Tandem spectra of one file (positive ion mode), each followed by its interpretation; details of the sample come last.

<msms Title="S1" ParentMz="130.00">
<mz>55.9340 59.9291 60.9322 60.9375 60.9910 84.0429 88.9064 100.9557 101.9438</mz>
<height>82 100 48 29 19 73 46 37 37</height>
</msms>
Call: Likely inorganic or metal-containing ion. (p = 0.80). tR 9.4 min.

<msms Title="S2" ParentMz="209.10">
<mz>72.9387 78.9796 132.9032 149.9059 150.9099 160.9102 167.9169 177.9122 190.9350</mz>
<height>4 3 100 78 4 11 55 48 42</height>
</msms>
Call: Likely inorganic or metal-containing ion. (p = 0.80). tR 9.4 min.

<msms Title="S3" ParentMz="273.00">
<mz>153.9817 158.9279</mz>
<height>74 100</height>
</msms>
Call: Likely inorganic or metal-containing ion. A better scan would help confirm this. (p = 0.78). tR 9.4 min.

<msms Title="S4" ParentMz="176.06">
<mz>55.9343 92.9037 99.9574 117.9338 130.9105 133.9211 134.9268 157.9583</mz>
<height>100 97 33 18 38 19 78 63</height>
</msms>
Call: Likely inorganic or metal-containing ion. A better scan would help confirm this. (p = 0.78). tR 9.4 min.

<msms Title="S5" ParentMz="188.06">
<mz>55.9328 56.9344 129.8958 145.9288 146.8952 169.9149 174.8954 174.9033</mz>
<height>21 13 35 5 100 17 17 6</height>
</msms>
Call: Likely inorganic or metal-containing ion. (p = 0.80). tR 9.4 min.

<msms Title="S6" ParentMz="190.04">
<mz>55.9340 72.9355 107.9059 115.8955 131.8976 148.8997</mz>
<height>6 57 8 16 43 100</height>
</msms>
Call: Likely inorganic or metal-containing ion. (p = 0.80). tR 9.4 min.

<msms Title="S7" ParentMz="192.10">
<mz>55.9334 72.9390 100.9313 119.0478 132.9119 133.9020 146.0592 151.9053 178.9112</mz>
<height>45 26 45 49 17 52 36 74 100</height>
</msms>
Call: Likely inorganic or metal-containing ion. A better scan would help confirm this. (p = 0.78). tR 9.4 min.

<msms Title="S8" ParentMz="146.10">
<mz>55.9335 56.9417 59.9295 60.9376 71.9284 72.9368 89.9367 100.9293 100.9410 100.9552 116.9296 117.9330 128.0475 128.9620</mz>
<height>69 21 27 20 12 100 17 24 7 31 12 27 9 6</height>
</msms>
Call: Likely inorganic or metal-containing ion. (p = 0.80). tR 9.4 min.

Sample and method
Instrument: ABI Sciex 5600 TripleTOF
Run type: standard
Sample: chromatography: Reversed phase; ACQUITY UPLC BEH C18 (100 x 2.1mm,1.7um); material: Blood (serum)
Data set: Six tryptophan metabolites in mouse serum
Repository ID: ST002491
